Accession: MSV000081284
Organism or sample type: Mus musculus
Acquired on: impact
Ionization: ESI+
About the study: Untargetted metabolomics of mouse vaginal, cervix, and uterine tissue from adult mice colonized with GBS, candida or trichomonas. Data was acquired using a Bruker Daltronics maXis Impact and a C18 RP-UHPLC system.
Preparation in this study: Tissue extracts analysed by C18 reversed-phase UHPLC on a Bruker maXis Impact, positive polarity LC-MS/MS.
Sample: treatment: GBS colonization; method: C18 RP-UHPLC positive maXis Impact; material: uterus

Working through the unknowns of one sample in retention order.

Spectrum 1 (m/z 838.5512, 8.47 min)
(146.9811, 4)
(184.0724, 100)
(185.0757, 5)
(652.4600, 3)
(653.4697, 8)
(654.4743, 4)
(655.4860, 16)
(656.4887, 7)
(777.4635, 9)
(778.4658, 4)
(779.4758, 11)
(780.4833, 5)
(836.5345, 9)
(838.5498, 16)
Best ion formula, uncertain: C46H79NO10P+. The selected precursor is its M+2 isotope peak.

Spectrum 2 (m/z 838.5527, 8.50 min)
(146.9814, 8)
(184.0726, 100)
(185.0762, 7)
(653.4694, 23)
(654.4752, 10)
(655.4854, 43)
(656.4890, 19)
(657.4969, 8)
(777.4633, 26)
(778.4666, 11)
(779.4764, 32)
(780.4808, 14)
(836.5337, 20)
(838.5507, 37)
Best ion formula, uncertain: C46H79NO10P+. The selected precursor is its M+2 isotope peak.

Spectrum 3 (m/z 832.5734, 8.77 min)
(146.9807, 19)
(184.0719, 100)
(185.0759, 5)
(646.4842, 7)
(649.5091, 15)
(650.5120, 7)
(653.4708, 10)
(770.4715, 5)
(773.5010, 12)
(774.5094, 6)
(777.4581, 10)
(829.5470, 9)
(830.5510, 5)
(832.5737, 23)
Best ion formula, uncertain: C46H82NNaO8P+. The selected precursor is its M+2 isotope peak.

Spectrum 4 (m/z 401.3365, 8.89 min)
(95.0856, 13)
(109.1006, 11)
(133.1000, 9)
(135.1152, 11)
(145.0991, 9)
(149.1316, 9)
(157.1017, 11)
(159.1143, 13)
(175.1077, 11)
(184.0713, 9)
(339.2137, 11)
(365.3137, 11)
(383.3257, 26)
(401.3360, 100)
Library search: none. No confident formula. Losses from the precursor: H2O to 383.3257.

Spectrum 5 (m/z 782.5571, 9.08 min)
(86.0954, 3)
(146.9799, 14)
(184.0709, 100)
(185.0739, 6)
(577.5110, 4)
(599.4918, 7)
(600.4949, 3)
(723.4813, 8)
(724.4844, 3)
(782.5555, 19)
Best ion formula, uncertain: C42H80NNaO8P+. The selected precursor is its M+2 isotope peak.

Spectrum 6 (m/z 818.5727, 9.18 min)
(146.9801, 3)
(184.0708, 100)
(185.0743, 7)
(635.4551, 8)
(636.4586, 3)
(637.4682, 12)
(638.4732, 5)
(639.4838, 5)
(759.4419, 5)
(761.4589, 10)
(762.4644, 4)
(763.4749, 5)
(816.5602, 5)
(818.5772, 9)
Best ion formula, uncertain: C47H81NO8P+. This scan alone may not settle the call.

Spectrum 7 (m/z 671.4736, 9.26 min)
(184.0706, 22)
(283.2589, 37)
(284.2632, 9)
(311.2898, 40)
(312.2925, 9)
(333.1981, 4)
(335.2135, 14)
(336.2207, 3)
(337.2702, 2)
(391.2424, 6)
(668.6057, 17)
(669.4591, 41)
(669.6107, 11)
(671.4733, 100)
Best ion formula, uncertain: C34H69N2NaO7P+. Another ion of the same compound would help confirm this.

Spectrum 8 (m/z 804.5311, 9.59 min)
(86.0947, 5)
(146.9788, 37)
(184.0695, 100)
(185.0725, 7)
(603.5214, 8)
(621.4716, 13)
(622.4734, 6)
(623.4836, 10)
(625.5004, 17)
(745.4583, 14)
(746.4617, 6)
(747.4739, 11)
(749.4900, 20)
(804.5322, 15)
Best ion formula, uncertain: C44H80KNO7P+. Another ion of the same compound would help confirm this.

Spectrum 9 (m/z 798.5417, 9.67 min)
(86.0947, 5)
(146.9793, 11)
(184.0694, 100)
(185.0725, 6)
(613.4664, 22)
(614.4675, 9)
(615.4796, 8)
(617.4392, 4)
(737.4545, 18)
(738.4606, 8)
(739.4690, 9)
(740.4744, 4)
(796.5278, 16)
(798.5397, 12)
Best ion formula, uncertain: C42H82KNO8P+. Another ion of the same compound would help confirm this.

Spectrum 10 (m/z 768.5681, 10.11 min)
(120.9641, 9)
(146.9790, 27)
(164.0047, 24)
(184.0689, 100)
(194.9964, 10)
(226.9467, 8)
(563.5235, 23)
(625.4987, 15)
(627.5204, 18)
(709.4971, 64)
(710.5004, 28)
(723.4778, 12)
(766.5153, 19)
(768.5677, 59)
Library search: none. No confident formula. Losses from the precursor: C3H9N to 709.4971.

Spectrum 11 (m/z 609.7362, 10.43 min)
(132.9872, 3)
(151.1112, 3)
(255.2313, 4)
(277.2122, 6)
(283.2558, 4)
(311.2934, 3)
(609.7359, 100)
Likely inorganic or metal-containing ion. This scan alone may not settle the call.

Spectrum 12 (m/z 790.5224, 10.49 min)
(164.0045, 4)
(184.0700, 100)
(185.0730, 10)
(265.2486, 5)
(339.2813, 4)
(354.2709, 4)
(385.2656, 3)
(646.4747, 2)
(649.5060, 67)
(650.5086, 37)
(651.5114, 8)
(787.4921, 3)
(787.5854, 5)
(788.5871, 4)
Best ion formula, uncertain: C41H77NO11P+.

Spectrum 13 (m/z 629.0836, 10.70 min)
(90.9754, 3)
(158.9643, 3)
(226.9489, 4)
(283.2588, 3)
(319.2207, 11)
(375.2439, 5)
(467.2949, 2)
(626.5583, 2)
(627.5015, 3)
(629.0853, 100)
Likely inorganic or metal-containing ion. This scan alone may not settle the call.

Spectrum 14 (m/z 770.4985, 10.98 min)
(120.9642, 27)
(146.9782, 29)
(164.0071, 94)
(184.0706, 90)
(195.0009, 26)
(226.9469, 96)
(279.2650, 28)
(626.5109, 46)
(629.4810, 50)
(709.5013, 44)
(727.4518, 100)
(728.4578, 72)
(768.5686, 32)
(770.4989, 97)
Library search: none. No confident formula. Losses from the precursor: C2H8NO4P to 629.4810.

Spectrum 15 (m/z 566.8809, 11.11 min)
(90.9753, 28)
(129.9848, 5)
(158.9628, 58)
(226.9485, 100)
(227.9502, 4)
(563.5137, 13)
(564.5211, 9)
Likely inorganic or metal-containing ion.

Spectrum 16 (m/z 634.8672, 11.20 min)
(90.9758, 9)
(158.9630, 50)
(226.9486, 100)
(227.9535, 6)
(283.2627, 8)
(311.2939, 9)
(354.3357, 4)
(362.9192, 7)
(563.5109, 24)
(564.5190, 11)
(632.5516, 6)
Likely inorganic or metal-containing ion.

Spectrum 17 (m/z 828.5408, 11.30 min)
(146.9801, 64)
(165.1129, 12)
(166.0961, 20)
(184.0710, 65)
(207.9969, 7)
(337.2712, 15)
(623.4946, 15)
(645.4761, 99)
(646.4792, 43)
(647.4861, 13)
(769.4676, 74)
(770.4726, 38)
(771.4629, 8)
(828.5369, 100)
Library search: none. No confident formula. Losses from the precursor: C3H9N to 769.4676.

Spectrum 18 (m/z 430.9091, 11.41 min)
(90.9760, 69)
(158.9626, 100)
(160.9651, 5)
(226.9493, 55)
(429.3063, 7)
Likely inorganic or metal-containing ion.

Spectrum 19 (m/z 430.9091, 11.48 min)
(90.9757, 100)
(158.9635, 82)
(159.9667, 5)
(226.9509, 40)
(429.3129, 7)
Likely inorganic or metal-containing ion.

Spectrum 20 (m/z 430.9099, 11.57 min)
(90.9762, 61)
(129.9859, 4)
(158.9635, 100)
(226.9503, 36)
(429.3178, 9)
Likely inorganic or metal-containing ion.

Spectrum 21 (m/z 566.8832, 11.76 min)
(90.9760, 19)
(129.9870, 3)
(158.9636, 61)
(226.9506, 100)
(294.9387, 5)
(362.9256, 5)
Likely inorganic or metal-containing ion.

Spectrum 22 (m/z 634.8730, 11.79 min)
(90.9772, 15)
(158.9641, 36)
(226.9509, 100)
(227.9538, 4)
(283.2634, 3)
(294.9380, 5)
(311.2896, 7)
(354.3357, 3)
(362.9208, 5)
Likely inorganic or metal-containing ion.

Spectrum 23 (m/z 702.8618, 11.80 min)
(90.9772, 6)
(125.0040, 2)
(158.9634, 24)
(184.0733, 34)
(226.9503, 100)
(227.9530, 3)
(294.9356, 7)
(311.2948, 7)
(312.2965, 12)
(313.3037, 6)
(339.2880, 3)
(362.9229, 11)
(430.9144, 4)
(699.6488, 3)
Probably not a sample metabolite as such: salt cluster ion, C7H14O21P2Na9+. This scan alone may not settle the call.

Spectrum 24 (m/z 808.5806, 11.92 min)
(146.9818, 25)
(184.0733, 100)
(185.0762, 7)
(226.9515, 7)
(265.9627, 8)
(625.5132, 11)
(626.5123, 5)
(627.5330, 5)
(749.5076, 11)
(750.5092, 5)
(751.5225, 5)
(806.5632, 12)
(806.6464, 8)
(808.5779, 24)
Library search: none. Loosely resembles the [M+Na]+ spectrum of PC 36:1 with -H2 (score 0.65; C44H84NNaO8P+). No confident formula. Losses from the precursor: C3H9N to 749.5076.

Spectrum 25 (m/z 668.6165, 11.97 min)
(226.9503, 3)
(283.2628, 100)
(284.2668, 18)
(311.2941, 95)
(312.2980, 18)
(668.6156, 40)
The ion is C41H82NO5+.

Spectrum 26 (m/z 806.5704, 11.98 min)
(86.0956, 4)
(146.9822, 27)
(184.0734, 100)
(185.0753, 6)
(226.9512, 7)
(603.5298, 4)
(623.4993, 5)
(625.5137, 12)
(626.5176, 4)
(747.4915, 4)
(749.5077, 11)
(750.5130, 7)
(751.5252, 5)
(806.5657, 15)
Likely formula C46H80NO8P ([M+H]+, ion C46H81NO8P+). Likely class: Glycerophospholipids. This scan alone may not settle the call.

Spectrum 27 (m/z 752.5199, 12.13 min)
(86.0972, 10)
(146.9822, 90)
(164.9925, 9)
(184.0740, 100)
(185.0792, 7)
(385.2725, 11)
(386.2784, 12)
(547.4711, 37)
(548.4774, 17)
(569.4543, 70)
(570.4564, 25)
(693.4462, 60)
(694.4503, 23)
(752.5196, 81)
Best ion formula, uncertain: C40H76NNaO8P+. This scan alone may not settle the call.
Peaks: 752.5196 = C40H76NNaO8P+ precursor | 693.4462 = C37H67NaO8P+ | 547.4711 = C33H64NaO4+ | 164.9925 = C2H7NaO5P+ | 146.9822 = C2H5NaO4P+ | 86.0972 = C5H12N+

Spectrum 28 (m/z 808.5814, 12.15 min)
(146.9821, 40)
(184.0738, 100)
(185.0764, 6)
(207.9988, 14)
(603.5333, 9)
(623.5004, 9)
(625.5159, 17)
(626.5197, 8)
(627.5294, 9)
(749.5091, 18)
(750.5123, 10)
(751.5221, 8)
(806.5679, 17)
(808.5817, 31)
Best ion formula, uncertain: C44H84NNaO8P+. This scan alone may not settle the call.
Peaks: 808.5817 = C44H84NNaO8P+ precursor | 749.5091 = C41H75NaO8P+ | 603.5333 = C37H72NaO4+ | 207.9988 = C3H8NNaO6P+ | 146.9821 = C2H5NaO4P+

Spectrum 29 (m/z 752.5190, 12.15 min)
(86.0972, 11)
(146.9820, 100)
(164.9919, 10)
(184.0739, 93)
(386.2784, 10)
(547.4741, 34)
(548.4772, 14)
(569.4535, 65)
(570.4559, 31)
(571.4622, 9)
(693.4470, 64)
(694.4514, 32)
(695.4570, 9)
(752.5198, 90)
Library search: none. No confident formula. Losses from the precursor: C3H9N to 693.4470.
